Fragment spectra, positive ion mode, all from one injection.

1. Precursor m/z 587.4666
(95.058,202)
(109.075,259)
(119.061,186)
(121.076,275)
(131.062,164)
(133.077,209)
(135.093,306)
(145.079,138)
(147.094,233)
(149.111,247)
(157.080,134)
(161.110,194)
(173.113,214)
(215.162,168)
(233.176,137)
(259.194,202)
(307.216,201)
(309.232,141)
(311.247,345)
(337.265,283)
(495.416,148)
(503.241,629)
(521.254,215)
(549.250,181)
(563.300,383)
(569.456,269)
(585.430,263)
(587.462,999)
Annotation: Losses from the precursor: H2O to 569.456. RT = 8.4 min

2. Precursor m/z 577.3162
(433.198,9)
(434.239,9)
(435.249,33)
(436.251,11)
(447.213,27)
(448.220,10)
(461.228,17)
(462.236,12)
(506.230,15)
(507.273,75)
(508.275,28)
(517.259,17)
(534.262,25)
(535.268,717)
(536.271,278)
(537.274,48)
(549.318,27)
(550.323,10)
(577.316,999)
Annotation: Losses from the precursor: C3H6 to 535.268. RT = 8.6 min

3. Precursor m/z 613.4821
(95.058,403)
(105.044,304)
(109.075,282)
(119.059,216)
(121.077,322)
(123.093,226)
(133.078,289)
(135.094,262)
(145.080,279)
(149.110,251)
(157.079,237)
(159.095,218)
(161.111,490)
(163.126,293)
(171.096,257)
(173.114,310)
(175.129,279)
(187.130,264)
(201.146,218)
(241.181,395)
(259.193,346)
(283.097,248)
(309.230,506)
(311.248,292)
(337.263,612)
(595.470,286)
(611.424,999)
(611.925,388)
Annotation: Losses from the precursor: H2O to 595.470. Small ions: 123.093 C7H11N2+. RT = 8.6 min

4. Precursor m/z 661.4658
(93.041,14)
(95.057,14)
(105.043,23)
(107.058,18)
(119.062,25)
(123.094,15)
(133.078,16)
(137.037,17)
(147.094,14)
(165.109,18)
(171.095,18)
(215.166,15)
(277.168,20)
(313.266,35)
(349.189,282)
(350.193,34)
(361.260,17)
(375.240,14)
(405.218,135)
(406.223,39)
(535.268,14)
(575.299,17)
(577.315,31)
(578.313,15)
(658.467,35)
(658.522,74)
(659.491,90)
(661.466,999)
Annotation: Composition C37H66NaO8+; not identified further. A better scan would help confirm this. RT = 8.7 min

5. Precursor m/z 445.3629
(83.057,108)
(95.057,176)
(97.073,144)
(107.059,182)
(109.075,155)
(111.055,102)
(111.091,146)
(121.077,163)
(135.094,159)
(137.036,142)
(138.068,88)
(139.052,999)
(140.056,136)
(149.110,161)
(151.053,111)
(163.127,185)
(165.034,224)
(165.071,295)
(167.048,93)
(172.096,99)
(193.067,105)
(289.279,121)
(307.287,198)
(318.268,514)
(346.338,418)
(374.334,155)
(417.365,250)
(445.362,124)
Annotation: Losses from the precursor: CO to 417.365. RT = 8.8 min

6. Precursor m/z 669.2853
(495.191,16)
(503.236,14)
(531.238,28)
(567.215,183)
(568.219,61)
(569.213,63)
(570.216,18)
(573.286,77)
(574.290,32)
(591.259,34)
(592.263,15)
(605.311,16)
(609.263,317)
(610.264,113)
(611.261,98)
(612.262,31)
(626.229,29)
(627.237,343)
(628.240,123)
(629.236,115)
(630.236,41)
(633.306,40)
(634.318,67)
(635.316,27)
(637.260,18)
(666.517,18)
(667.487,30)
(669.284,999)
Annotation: Losses from the precursor: HCl to 633.306, C3H6 to 627.237, C2H4O2 to 609.263. RT = 9.0 min

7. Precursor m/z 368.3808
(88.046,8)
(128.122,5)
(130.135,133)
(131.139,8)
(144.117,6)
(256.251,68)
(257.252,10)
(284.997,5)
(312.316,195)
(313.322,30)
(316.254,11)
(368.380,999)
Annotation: Losses from the precursor: C4H8 to 312.316. Small ions: 130.135 C6H16N3+. RT = 9.1 min

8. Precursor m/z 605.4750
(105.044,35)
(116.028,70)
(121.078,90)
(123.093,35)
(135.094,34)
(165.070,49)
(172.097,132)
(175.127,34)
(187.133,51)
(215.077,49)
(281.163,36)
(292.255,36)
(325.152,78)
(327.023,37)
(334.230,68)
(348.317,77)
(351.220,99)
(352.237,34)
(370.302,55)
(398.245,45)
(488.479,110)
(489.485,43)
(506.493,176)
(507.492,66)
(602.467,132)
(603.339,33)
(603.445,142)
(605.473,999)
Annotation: Losses from the precursor: H3PO4 to 507.492. Small ions: 123.093 C7H11N2+. RT = 9.4 min

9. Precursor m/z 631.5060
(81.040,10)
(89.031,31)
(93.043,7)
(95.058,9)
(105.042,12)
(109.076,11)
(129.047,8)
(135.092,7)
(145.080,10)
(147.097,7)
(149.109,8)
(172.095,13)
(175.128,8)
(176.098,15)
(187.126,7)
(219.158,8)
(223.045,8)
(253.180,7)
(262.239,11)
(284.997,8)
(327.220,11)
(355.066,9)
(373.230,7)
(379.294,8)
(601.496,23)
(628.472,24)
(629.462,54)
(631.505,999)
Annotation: Losses from the precursor: CH2O to 601.496. RT = 9.4 min

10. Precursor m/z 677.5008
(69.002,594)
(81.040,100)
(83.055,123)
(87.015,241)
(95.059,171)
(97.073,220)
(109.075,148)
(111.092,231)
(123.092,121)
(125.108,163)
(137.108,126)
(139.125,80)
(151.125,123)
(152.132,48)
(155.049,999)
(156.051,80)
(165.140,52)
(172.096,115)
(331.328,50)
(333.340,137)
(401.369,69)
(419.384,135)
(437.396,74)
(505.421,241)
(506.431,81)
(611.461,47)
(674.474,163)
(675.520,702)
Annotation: Small ions: 137.108 C8H13N2+, 125.108 C7H13N2+. RT = 9.5 min

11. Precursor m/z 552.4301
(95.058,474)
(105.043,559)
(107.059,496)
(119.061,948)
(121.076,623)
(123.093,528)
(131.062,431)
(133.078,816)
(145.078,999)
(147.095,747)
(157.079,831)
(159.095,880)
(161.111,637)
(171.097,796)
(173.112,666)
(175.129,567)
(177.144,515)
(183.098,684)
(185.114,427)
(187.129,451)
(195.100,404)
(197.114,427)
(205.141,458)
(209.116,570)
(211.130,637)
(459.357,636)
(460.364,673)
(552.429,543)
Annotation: Small ions: 123.093 C7H11N2+. RT = 9.6 min

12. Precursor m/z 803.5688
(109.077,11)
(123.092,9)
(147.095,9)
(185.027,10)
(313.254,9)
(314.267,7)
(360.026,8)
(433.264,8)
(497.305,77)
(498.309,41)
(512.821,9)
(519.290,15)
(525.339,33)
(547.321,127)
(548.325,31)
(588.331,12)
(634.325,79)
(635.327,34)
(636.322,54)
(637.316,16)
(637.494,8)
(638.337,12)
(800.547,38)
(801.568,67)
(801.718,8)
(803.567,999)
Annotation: Small ions: 123.092 C7H11N2+, 109.077 C6H9N2+. RT = 9.6 min

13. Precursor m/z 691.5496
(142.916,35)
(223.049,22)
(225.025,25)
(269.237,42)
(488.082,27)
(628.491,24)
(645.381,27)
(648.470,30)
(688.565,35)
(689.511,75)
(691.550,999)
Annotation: Likely inorganic or metal-containing ion. A better scan would help confirm this. Estimated probability 0.75. RT = 10.1 min

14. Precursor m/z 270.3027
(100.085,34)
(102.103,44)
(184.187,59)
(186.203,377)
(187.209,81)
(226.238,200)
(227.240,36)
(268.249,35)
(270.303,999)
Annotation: No confident match or formula. RT = 10.3 min

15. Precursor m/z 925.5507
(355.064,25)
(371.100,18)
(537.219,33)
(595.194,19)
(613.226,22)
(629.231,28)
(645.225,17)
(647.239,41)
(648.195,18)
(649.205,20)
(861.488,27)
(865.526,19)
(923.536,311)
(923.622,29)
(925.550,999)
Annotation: Ion formula probably C55H74N4NaO7+. Another ion of the same compound would help confirm this. RT = 10.7 min

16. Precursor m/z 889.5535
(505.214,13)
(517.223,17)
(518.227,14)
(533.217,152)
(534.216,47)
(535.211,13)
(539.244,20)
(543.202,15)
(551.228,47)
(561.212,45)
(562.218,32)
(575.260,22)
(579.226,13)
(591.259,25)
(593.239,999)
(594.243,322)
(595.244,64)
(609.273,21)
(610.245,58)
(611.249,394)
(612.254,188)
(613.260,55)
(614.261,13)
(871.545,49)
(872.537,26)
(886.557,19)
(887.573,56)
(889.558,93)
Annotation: Ion C54H73N4O7+, likely [M+H]+ of C54H72N4O7; structure open. Another ion of the same compound would help confirm this. Estimated probability 0.71. RT = 10.8 min.
Peak formulas, by exact mass: 533.217: C32H29N4O4+; 551.228: C32H31N4O5+; 561.212: C33H29N4O5+; 593.239: C34H33N4O6+; 611.249: C34H35N4O7+; 871.545: C54H71N4O6+ (H2O lost)

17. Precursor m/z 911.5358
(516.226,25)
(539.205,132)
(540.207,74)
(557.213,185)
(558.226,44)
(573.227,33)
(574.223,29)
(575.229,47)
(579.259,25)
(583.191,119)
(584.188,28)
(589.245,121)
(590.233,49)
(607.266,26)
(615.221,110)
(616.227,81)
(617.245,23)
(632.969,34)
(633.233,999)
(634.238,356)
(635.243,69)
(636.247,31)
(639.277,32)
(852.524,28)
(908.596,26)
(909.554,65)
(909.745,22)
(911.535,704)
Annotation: Ion C54H72N4NaO7+, likely [M+Na]+ of C54H72N4O7; structure open. Estimated probability 0.70. RT = 10.8 min.
Peak formulas, by exact mass: 583.191: C33H28N4NaO5+; 590.233: C35H32N3O6+; 615.221: C34H32N4NaO6+; 911.535: C54H72N4NaO7+ (precursor)

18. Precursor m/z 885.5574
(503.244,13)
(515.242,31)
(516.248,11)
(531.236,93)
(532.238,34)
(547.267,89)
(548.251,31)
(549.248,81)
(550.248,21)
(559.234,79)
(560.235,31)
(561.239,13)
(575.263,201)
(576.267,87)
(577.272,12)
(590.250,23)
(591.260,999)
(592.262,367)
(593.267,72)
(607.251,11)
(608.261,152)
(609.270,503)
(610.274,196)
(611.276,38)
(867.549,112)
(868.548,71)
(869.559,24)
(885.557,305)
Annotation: Ion formula probably C55H73N4O6+. The call may need more than this one scan. Estimated probability 0.68. RT = 11.2 min.
Peak formulas, by exact mass: 531.236: C33H31N4O3+; 547.267: C34H35N4O3+; 549.248: C33H33N4O4+; 559.234: C34H31N4O4+; 575.263: C35H35N4O4+; 591.260: C35H35N4O5+; 609.270: C35H37N4O6+; 867.549: C55H71N4O5+ (H2O lost); 885.557: C55H73N4O6+ (precursor)

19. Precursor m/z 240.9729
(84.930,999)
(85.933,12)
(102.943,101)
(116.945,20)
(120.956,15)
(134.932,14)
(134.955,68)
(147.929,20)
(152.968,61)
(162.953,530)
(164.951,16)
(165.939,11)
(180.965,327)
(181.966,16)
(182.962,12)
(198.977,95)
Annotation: Likely inorganic or metal-containing ion. Estimated probability 0.80. RT = 12.5 min

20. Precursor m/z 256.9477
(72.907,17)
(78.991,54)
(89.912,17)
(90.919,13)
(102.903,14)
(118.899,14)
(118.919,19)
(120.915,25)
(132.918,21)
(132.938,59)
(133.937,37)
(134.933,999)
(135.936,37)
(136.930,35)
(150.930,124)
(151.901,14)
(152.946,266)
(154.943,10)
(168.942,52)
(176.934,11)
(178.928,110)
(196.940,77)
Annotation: Likely inorganic or metal-containing ion. Estimated probability 0.80. RT = 12.5 min

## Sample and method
Species: Cyanobacteria
Mass spectrometer: maXis
Preparation in this study: Extracts and SPE fractions; UltiMate 3000 UPLC, Kinetex 1.7 um C18 column (50x2.1 mm), maXis Impact HD Q-TOF with ESI, Bruker.
Method: C18 reversed phase, ESI, maXis Q-TOF
Title: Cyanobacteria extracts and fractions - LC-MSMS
